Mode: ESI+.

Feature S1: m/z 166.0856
(91.0541,73) [C7H7+ (loss of C2H5NO2)],
(93.0716,41),
(103.0541,990) [C8H7+ (loss of CH5NO2)],
(104.0577,121),
(118.0643,38),
(119.0714,46),
(120.0802,1000) [C8H10N+ (loss of CH2O2)],
(121.0841,104)
Annotation: Tentatively Phenylalanine, NC(Cc1ccccc1)C(=O)O (C9H11NO2, [M+H]+). Retention 0.4 min.
Ranked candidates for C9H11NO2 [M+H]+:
Phenylalanine, NC(Cc1ccccc1)C(=O)O (67%)
other (33%)

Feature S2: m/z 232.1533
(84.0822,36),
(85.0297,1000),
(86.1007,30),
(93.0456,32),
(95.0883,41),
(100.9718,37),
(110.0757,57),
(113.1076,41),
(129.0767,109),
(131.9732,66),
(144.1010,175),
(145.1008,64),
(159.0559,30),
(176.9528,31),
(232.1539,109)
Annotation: Ion formula C11H22NO4+; adduct and structure open. This scan alone may not settle the call. Retention 0.6 min.

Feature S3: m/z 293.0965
(80.0481,44),
(84.9608,60),
(86.0618,42),
(88.0426,66),
(102.0524,75),
(105.0712,48),
(112.9905,71),
(114.0549,161) [C5H8NO2+],
(118.0665,68),
(121.1008,51) [C9H13+],
(132.0650,1000) [C5H10NO3+],
(132.1193,43),
(133.0659,108),
(136.9571,39),
(150.9734,37),
(157.1025,46),
(158.0509,45),
(160.0585,406),
(161.0659,39),
(173.0523,42),
(186.0682,57),
(192.9218,55),
(195.0543,47),
(195.0999,42),
(213.0591,84) [C6H13O8+ (loss of C4H4N2)],
(213.0932,46),
(214.0647,218),
(215.0750,93) [C6H15O8+ (loss of C4H2N2)],
(223.1435,38),
(224.0572,39),
(249.1397,42),
(251.1176,40)
Annotation: Tentatively EDTA, O=C(O)CN(CCN(CC(=O)O)CC(=O)O)CC(=O)O (C10H16N2O8, [M+H]+). Likely class: Carboxylic acids and derivatives. This scan alone may not settle the call. Retention 0.8 min.
Ranked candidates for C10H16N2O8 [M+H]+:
EDTA, O=C(O)CN(CCN(CC(=O)O)CC(=O)O)CC(=O)O (60%)
other (40%)

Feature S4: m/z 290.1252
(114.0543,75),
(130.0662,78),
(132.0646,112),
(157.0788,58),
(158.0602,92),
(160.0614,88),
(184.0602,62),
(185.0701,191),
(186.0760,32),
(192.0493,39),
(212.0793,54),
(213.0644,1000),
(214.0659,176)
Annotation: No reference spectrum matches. No confident formula. By mass alone: 132.0646 C5H10NO3+, 114.0543 C5H8NO2+. Retention 0.9 min.

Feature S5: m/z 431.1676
(132.0792,123),
(144.0811,64) [C10H10N+],
(144.8953,59),
(147.0472,63),
(148.0903,60),
(159.0981,51),
(159.1172,54) [C12H15+],
(170.0271,54),
(182.0572,98) [C10H9NNaO+],
(185.1338,59),
(188.0674,382) [C9H11NNaO2+],
(190.9578,48),
(195.0599,57),
(201.0446,54),
(207.0261,60),
(210.0551,53) [C13H8NO2+],
(216.0838,58),
(227.0773,1000),
(228.0860,89),
(228.9760,64),
(229.7345,52),
(245.1472,57),
(249.0621,108),
(249.1733,50),
(277.0379,54),
(283.0429,64) [C11H8N4NaO4+],
(285.1854,67),
(299.1129,48) [C15H15N4O3+],
(311.1284,60),
(323.2295,56),
(331.0571,49),
(349.0522,58),
(357.0388,51),
(359.2431,64),
(404.0818,51),
(424.1045,54)
Annotation: Ion formula probably C22H24N4NaO4+. Retention 0.9 min.

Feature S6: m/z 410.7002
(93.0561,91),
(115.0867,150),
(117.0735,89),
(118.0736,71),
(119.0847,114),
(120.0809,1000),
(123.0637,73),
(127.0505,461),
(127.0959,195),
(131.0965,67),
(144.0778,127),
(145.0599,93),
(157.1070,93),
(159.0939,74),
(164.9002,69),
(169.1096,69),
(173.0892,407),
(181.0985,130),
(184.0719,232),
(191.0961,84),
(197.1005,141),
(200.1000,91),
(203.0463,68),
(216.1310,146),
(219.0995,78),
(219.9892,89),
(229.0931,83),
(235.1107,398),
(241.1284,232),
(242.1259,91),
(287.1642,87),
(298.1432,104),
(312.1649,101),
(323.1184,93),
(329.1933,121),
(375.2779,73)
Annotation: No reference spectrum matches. No confident formula. By mass alone: 145.0599 C5H9N2O3+, 120.0809 C8H10N+, 119.0847 C9H11+, 115.0867 C5H11N2O+. Often a marker: 120.0809 (phenylalanine immonium); isomers are possible. Retention 2.4 min.

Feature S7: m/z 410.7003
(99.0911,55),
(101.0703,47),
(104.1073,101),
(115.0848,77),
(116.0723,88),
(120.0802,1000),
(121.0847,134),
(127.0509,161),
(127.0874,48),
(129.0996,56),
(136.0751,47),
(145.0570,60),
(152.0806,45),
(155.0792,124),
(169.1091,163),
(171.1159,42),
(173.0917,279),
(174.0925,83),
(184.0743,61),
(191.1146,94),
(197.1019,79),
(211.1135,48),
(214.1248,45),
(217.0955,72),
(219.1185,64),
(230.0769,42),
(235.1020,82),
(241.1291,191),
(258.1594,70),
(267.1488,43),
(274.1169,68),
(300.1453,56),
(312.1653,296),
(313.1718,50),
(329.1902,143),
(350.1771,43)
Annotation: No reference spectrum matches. No confident formula. By mass alone: 173.0917 C7H13N2O3+, 120.0802 C8H10N+, 104.1073 C5H14NO+, 99.0911 C5H11N2+. Often a marker: 120.0802 (phenylalanine immonium); isomers are possible. Retention 2.4 min.

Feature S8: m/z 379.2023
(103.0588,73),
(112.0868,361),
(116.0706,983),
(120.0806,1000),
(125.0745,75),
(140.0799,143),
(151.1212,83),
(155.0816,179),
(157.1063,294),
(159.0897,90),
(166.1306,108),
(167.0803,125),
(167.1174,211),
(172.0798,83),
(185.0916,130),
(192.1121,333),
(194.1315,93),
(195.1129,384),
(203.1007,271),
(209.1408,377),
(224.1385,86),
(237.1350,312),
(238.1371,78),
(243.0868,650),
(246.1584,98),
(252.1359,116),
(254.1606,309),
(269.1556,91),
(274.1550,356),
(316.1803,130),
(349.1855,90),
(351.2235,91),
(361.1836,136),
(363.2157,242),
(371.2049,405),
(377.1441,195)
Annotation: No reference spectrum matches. No confident formula. By mass alone: 167.1174 C9H15N2O+, 120.0806 C8H10N+, 116.0706 C5H10NO2+. Often a marker: 120.0806 (phenylalanine immonium); isomers are possible. Retention 2.8 min.

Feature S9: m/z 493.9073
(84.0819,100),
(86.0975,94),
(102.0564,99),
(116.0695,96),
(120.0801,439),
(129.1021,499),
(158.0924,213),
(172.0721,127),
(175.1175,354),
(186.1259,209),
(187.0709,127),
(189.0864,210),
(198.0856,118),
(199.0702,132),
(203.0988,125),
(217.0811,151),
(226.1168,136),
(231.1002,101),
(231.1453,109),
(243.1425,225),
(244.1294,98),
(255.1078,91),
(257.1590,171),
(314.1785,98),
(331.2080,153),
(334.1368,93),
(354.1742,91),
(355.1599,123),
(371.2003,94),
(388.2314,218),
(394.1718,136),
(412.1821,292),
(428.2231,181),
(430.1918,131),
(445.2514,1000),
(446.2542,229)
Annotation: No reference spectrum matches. No confident formula. By mass alone: 129.1021 C6H13N2O+, 120.0801 C8H10N+, 116.0695 C5H10NO2+. Often a marker: 120.0801 (phenylalanine immonium); isomers are possible. Retention 2.9 min.

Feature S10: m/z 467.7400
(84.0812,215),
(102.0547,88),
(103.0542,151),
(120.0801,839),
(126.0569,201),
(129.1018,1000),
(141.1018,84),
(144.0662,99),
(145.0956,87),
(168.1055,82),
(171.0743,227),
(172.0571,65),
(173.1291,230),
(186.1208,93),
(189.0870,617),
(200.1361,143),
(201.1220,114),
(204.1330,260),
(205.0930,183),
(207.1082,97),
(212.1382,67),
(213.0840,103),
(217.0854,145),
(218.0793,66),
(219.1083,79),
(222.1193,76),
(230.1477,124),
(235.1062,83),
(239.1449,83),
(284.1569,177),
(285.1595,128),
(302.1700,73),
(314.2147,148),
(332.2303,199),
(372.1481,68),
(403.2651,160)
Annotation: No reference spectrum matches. No confident formula. By mass alone: 141.1018 C7H13N2O+, 129.1018 C6H13N2O+, 120.0801 C8H10N+, 103.0542 C8H7+, 102.0547 C4H8NO2+, 84.0812 C5H10N+. Often a marker: 120.0801 (phenylalanine immonium), 84.0812 (lysine or pipecolate immonium); isomers are possible. Retention 2.9 min.

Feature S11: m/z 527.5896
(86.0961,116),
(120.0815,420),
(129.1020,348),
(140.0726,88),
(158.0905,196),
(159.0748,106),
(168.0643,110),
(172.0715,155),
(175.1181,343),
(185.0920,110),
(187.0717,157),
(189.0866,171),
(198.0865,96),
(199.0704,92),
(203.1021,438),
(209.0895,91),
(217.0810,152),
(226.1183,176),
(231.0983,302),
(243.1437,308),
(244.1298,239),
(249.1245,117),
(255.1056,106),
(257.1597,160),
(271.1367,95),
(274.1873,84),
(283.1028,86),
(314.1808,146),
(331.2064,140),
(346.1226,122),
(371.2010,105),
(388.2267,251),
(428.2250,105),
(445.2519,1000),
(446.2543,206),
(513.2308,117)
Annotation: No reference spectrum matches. No confident formula. By mass alone: 129.1020 C6H13N2O+, 86.0961 C5H12N+. Retention 2.9 min.

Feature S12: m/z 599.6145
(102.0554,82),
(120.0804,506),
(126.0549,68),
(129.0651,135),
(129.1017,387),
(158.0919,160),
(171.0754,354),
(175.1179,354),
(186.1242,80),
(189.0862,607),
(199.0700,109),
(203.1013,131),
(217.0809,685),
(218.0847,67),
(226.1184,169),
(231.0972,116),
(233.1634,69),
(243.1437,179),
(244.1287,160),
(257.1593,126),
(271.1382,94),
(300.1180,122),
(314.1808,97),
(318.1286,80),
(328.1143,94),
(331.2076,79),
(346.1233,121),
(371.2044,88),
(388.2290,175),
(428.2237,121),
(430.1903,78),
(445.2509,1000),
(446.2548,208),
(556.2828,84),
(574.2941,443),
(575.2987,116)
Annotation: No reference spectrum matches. No confident formula. By mass alone: 171.0754 C7H11N2O3+, 158.0919 C6H12N3O2+, 129.0651 C5H9N2O2+, 126.0549 C6H8NO2+, 120.0804 C8H10N+, 102.0554 C4H8NO2+. Often a marker: 120.0804 (phenylalanine immonium); isomers are possible. Retention 3.0 min.

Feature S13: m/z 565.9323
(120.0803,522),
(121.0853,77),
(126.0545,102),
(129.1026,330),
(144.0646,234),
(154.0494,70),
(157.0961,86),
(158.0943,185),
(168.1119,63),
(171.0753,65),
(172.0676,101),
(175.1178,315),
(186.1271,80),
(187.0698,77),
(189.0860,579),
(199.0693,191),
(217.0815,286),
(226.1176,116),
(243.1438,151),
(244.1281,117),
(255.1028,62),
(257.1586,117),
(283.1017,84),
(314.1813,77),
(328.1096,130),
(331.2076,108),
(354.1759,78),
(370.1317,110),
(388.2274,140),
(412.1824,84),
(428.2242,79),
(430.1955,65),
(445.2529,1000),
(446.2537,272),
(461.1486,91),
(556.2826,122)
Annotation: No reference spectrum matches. No confident formula. By mass alone: 171.0753 C7H11N2O3+, 168.1119 C8H14N3O+, 154.0494 C7H8NO3+, 144.0646 C6H10NO3+, 129.1026 C6H13N2O+, 120.0803 C8H10N+. Often a marker: 120.0803 (phenylalanine immonium); isomers are possible. Retention 3.0 min.

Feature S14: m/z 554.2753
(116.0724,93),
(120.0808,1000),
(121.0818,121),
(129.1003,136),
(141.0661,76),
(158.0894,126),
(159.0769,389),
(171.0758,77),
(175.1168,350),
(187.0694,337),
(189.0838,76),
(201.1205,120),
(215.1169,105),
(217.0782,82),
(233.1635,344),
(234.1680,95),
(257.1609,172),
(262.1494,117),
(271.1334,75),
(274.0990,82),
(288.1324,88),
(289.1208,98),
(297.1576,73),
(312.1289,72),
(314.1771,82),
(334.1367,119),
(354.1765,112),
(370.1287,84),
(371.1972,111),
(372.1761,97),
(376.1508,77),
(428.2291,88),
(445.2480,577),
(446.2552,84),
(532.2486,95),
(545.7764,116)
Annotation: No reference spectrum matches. No confident formula. By mass alone: 171.0758 C7H11N2O3+, 120.0808 C8H10N+. Often a marker: 120.0808 (phenylalanine immonium); isomers are possible. Retention 3.0 min.

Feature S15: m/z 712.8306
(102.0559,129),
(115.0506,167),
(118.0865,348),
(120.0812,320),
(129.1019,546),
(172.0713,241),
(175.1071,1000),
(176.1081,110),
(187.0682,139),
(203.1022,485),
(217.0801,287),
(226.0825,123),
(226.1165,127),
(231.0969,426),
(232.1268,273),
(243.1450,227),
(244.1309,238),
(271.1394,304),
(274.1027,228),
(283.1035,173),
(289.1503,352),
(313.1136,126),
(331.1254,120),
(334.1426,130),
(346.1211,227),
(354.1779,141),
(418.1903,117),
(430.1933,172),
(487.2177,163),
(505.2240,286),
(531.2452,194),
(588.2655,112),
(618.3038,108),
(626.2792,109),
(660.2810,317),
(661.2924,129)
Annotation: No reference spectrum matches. No confident formula. By mass alone: 129.1019 C6H13N2O+, 120.0812 C8H10N+, 118.0865 C5H12NO2+. Often a marker: 120.0812 (phenylalanine immonium); isomers are possible. Retention 3.1 min.

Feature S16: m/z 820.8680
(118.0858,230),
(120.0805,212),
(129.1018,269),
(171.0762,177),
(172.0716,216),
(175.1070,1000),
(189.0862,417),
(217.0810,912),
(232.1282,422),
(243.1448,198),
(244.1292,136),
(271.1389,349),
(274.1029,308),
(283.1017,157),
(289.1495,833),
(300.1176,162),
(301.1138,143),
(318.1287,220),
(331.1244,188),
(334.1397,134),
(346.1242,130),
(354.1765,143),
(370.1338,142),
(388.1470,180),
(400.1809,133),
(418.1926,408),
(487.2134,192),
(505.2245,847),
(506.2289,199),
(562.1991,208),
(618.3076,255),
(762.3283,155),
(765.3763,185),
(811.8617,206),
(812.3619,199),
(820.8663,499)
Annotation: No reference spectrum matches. No confident formula. By mass alone: 171.0762 C7H11N2O3+, 129.1018 C6H13N2O+, 120.0805 C8H10N+, 118.0858 C5H12NO2+. Often a marker: 120.0805 (phenylalanine immonium); isomers are possible. Retention 3.1 min.

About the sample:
Sample origin: Mus musculus
Instrument: impact
Study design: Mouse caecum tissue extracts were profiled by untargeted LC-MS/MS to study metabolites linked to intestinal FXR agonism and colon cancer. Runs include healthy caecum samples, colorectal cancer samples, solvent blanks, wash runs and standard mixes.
Health: colorectal cancer
Material: caecum tissue
Method: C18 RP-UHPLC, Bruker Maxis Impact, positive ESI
Extract: methanol-water (1:1)
Data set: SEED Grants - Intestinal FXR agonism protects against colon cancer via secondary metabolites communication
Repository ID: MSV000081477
